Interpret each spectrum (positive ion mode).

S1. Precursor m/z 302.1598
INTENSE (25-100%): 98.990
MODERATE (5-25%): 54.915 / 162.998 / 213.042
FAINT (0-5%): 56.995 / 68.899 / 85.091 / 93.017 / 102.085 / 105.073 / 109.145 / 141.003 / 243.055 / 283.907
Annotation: The ion is C14H24NO6+. This scan alone may not settle the call. Some main peaks are unassigned, so the spectrum may be mixed. Retention time: 1.9 min.

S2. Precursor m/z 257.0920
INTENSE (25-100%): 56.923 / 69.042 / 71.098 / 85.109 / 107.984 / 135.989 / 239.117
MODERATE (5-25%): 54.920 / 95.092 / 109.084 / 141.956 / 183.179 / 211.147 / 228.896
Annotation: Best ion formula, uncertain: C14H13N2O3+. Retention time: 1.9 min.

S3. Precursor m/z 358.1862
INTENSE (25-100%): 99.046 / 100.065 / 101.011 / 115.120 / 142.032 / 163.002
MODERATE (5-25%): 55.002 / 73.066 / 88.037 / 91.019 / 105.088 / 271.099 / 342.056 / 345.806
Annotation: Best ion formula, uncertain: C17H28NO7+. This scan alone may not settle the call. Some main peaks are unassigned, so the spectrum may be mixed. Retention time: 1.9 min.

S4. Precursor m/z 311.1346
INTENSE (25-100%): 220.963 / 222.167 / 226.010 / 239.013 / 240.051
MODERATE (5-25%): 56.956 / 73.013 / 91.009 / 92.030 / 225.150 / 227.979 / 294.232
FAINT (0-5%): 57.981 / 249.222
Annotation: Likely siloxane background ion. This scan alone may not settle the call. Confidence 0.93. Retention time: 1.9 min.

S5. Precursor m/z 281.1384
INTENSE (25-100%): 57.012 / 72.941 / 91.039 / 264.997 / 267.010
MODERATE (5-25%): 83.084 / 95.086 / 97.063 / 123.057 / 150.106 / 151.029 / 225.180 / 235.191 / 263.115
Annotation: Best ion formula, uncertain: C15H21O5+. Retention time: 1.9 min.

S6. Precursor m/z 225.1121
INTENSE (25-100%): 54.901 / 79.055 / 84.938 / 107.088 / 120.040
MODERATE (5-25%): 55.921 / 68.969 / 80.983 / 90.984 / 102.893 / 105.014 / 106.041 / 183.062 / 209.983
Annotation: The ion is C12H17O4+. This scan alone may not settle the call. Some main peaks are unassigned, so the spectrum may be mixed. Retention time: 1.9 min.

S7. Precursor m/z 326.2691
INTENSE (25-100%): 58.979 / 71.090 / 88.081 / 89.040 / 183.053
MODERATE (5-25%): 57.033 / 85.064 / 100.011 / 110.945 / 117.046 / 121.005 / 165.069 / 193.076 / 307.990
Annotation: Best ion formula, uncertain: C19H36NO3+. Some main peaks are unassigned, so the spectrum may be mixed. Retention time: 1.9 min.

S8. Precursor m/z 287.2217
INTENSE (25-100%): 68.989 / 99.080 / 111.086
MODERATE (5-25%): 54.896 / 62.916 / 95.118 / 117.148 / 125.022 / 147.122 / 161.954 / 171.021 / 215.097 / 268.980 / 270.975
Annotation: The ion is C16H31O4+. Some main peaks are unassigned, so the spectrum may be mixed. Retention time: 1.9 min.

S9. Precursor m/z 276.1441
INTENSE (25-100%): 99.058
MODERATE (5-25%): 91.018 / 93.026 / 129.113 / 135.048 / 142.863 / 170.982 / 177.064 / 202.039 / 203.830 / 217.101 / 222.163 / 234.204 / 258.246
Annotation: No confident match or formula. Retention time: 1.9 min.

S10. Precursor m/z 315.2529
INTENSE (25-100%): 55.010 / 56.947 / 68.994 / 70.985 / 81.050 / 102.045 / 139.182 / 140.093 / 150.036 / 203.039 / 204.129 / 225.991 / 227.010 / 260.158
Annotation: Best ion formula, uncertain: C18H35O4+. Some main peaks are unassigned, so the spectrum may be mixed. Retention time: 1.9 min.

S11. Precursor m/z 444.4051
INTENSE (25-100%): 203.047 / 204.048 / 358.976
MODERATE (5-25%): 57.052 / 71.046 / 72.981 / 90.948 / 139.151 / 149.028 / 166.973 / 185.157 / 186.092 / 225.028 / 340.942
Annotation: Best ion formula, uncertain: C26H54NO4+. Some main peaks are unassigned, so the spectrum may be mixed. Retention time: 1.9 min.

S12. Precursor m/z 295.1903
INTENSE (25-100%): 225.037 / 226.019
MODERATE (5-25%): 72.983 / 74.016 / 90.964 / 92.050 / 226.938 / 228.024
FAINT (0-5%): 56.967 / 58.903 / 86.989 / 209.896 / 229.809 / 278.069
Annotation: Likely siloxane background ion. This scan alone may not settle the call. Confidence 0.93. Retention time: 1.9 min.

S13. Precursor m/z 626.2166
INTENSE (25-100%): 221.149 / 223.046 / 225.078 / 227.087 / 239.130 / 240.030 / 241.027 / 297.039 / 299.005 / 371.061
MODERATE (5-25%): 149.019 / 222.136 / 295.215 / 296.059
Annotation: Tentative formulas, best first: C31H36N3O9S+ (score 0.15, explains 89%). Retention time: 1.9 min.

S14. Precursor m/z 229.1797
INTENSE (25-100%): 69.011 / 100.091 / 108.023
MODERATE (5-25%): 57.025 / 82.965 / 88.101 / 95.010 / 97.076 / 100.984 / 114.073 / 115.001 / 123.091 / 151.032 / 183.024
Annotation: No annotation. Retention time: 1.9 min.

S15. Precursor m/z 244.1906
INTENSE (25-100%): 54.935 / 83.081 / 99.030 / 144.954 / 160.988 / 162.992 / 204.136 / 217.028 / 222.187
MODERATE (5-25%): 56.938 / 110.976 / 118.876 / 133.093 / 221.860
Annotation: Best ion formula, uncertain: C13H26NO3+. Some main peaks are unassigned, so the spectrum may be mixed. Retention time: 2.0 min.

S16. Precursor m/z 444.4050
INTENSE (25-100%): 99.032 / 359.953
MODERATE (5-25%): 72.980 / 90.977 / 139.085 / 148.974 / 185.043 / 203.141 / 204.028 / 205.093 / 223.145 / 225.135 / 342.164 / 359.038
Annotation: Best ion formula, uncertain: C26H54NO4+. Some main peaks are unassigned, so the spectrum may be mixed. Retention time: 1.9 min.

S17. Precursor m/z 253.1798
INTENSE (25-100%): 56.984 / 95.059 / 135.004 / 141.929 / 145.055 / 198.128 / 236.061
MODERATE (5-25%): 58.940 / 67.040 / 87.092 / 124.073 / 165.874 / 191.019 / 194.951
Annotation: No confident match or formula. Retention time: 1.9 min.

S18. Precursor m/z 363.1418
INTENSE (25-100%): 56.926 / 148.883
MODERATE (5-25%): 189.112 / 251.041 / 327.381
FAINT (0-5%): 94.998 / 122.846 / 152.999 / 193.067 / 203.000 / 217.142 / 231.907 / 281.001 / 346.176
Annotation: Best ion formula, uncertain: C17H24NaO7+. Another ion of the same compound would help confirm this. Some main peaks are unassigned, so the spectrum may be mixed. Retention time: 1.9 min.

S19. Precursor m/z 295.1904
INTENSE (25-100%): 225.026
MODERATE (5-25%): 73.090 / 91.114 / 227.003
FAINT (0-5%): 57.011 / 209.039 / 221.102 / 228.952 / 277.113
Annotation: Likely siloxane background ion. This scan alone may not settle the call. Confidence 0.93. Retention time: 1.9 min.

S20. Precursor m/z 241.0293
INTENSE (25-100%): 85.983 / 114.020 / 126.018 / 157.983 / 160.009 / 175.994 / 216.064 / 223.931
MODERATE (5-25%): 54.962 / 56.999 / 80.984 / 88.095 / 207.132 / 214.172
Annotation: Unknown. Retention time: 1.9 min.

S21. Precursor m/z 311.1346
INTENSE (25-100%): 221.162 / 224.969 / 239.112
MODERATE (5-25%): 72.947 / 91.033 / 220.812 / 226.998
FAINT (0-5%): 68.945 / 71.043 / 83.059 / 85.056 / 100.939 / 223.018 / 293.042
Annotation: Likely siloxane background ion. This scan alone may not settle the call. Confidence 0.93. Retention time: 1.9 min.

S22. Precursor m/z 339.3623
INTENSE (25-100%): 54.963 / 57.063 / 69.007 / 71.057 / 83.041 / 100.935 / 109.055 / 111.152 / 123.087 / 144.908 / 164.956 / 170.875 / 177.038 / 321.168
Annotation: Not annotated. Retention time: 1.9 min.

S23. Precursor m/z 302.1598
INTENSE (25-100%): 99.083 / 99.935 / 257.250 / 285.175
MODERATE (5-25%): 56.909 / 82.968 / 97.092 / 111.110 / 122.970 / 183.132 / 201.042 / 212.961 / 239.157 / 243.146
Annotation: The ion is C14H24NO6+. This scan alone may not settle the call. Some main peaks are unassigned, so the spectrum may be mixed. Retention time: 1.9 min.

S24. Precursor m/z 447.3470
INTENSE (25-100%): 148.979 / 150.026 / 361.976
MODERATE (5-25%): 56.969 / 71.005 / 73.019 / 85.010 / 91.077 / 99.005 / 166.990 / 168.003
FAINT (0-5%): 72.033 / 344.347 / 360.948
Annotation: Best ion formula, uncertain: C28H47O4+. This scan alone may not settle the call. Some main peaks are unassigned, so the spectrum may be mixed. Retention time: 1.9 min.

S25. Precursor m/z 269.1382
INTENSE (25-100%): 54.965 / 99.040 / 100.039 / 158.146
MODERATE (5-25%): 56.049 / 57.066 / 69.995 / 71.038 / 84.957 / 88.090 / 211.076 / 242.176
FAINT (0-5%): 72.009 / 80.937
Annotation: No confident match or formula. Retention time: 1.9 min.

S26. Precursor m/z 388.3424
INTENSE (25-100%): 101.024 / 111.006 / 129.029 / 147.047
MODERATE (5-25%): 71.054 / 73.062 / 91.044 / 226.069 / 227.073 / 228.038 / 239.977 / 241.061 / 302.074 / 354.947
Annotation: Best ion formula, uncertain: C22H46NO4+. This scan alone may not settle the call. Some main peaks are unassigned, so the spectrum may be mixed. Retention time: 1.9 min.

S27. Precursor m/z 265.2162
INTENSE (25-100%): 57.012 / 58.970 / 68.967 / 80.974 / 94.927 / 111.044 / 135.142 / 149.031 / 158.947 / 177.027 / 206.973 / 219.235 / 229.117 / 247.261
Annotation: Best ion formula, uncertain: C17H29O2+. Some main peaks are unassigned, so the spectrum may be mixed. Retention time: 1.9 min.

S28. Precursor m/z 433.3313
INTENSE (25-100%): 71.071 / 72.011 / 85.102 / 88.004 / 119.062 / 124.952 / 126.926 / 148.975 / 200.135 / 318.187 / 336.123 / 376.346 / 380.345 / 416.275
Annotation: Best ion formula, uncertain: C27H45O4+. Some main peaks are unassigned, so the spectrum may be mixed. Retention time: 2.0 min.

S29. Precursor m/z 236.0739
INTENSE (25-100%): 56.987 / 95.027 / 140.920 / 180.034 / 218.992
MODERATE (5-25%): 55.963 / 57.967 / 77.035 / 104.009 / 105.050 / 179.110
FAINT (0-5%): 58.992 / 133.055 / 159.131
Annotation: The ion is C12H14NO2S+. This scan alone may not settle the call. Some main peaks are unassigned, so the spectrum may be mixed. Retention time: 1.9 min.

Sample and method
Sample origin: Homo sapiens
Instrument: Orbitrap Eclipse
Preparation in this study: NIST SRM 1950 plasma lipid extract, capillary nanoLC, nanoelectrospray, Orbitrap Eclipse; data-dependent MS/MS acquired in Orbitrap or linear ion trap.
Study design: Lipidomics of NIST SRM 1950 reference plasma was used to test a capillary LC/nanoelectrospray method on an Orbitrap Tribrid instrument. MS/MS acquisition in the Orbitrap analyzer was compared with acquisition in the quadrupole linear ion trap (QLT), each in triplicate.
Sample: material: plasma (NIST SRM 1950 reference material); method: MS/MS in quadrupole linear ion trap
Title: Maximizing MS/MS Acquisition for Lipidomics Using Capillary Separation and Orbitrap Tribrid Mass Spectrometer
